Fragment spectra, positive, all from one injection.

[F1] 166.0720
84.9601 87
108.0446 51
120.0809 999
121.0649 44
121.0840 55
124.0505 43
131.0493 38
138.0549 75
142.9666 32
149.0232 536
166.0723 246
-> Low-mass fragments fit 138.0549 C7H8NO2+, 120.0809 C8H10N+, 108.0446 C6H6NO+. Commonly read as 120.0809 (phenylalanine immonium), though other structures fit. The spectrum may be mixed. tR 0.9 min. Collision energy 30.

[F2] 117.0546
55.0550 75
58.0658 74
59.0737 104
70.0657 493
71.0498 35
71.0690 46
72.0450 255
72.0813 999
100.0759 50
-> Low-mass fragments fit 72.0450 C3H6NO+. The spectrum may be mixed. tR 1.0 min. Collision energy 30.

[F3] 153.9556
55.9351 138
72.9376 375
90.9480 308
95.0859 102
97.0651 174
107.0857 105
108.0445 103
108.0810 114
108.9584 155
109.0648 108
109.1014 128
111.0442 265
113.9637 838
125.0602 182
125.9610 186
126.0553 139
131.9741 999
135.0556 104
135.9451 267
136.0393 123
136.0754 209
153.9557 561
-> Likely iron adduct ion: FeC2H5NO2Na+. The spectrum may be mixed. tR 1.0 min. Collision energy 30.

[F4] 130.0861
84.0448 999 C4H6NO+
84.0812 53 C5H10N+
130.0861 45 precursor
-> [M+H]+ of C6H11NO2; best candidate, uncertain: Pipecolic acid, O=C(O)C1CCCCN1. The spectrum may be mixed. tR 1.1 min. Collision energy 30.
Chance of each structure for C6H11NO2 [M+H]+: Pipecolic acid, O=C(O)C1CCCCN1: 65%; not listed: 35%

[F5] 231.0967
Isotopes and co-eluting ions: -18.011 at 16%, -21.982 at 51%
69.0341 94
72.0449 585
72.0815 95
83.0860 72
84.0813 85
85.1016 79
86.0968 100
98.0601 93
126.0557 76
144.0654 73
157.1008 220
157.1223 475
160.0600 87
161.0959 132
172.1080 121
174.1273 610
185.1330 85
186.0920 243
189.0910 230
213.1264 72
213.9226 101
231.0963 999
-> Low-mass fragments fit 144.0654 C6H10NO3+, 126.0557 C6H8NO2+, 98.0601 C5H8NO+, 86.0968 C5H12N+, 84.0813 C5H10N+, 72.0815 C4H10N+, 72.0449 C3H6NO+, 69.0341 C4H5O+. Commonly read as 86.0968 (leucine or isoleucine immonium), though other structures fit. tR 1.1 min. Collision energy 30.

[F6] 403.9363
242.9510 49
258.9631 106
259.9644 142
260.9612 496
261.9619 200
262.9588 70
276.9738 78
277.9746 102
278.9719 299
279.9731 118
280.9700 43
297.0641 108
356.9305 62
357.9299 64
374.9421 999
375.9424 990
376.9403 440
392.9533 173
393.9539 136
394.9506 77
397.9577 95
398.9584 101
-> Likely inorganic or metal-containing ion. tR 1.2 min. Collision energy 30.

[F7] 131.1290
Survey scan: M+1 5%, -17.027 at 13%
60.0563 415
72.0814 999 C4H10N+
72.9377 166
84.0448 328
84.0812 438
85.0481 75
85.0846 74
86.0968 532
90.9481 50
97.0763 45
102.0220 34
113.9638 101
114.1027 353 C5H12N3+
131.1290 239 precursor
-> [M+H]+ of C5H14N4, probably Agmatine, N=C(N)NCCCCN. Class: Organonitrogen compounds. A better scan would help confirm this. tR 1.2 min. Collision energy 30.
Chance of each structure for C5H14N4 [M+H]+: Agmatine, N=C(N)NCCCCN: 88%; not listed: 12%

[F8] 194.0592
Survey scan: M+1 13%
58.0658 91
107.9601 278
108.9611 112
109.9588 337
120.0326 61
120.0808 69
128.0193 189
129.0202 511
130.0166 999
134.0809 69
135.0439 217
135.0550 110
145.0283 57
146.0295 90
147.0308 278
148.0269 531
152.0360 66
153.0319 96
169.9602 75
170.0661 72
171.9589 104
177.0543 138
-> Low-mass fragments fit 134.0809 C5H12NO3+, 120.0808 C8H10N+, 58.0658 C3H8N+. tR 1.2 min. Collision energy 30.

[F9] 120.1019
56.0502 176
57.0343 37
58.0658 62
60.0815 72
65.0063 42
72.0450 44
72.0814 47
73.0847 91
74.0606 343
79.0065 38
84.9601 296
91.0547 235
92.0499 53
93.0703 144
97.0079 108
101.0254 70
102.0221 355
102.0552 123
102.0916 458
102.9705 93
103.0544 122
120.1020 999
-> Ion formula probably C5H14NO2+. The spectrum may be mixed. tR 1.3 min. Collision energy 30.

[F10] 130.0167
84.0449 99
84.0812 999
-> Not annotated. The spectrum may be mixed. tR 1.3 min. Collision energy 30.

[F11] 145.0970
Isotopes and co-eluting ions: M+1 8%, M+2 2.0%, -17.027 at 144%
55.0550 69 C4H7+
68.9827 50
71.0497 142 C4H7O+
81.0340 61 C5H5O+
82.0143 47
82.0656 442 C5H8N+
84.9601 52
85.0288 66 C4H5O2+
86.9930 85
98.0604 114 C5H8NO+
99.0443 628 C5H7O2+
100.0247 205
100.0759 182 C5H10NO+
105.0035 165
110.0088 107
118.0349 115
118.0653 44
123.0139 41
127.0390 157
128.0193 999
128.0706 865 C6H10NO2+
145.0967 152 precursor
-> Ion C6H13N2O2+, likely [M+H]+ of C6H12N2O2; structure open. tR 1.3 min. Collision energy 30.

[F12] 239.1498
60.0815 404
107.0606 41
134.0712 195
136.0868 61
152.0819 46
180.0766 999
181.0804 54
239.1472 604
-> Neutral losses: C3H9N to 180.0766. Low-mass fragments fit 136.0868 C7H10N3+, 134.0712 C7H8N3+. tR 1.3 min. Collision energy 30.

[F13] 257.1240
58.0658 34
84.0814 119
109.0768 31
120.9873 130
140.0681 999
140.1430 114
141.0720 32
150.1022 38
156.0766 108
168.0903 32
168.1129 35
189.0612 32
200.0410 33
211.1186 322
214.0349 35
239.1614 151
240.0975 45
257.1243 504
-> Neutral losses: CH2O2 to 211.1186. Low-mass fragments fit 156.0766 C6H10N3O2+, 84.0814 C5H10N+. tR 1.3 min. Collision energy 30.

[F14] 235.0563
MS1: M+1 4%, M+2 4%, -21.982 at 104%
98.9192 106
133.0163 43 C5H6KN2+
149.0110 999 C5H6KN2O+
162.0427 131 C6H9KN3+
175.0246 51 C5H9KN2NaO+
176.0583 288
176.0915 39
177.0664 91
192.0898 60
193.1318 49
235.0562 423 precursor
-> Ion formula probably C6H13KN4NaO2+. This ion alone may not settle the call. tR 1.3 min. Collision energy 30.

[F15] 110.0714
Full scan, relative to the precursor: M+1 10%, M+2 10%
55.0549 48 C4H7+
56.0502 37 C3H6N+
67.0548 12
68.0501 29 C4H6N+
69.0705 148
81.0451 28 C4H5N2+
82.0530 20
82.0656 36
83.0608 391 C4H7N2+
87.0045 40
93.0451 280 C5H5N2+
110.0715 999 precursor
-> Ion C5H8N3+, likely [M+H]+ of C5H7N3; structure open. tR 1.4 min. Collision energy 30.

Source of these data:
Sample origin: Mus musculus
MS platform: Thermo Q Exactive Orbitrap
Study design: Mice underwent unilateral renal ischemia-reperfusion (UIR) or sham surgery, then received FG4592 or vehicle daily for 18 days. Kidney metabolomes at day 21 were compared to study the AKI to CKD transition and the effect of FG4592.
Time: day 21 after surgery
Method: positive mode
Material: kidney
Strain: C57BL/6
Treatment: sham surgery
Title: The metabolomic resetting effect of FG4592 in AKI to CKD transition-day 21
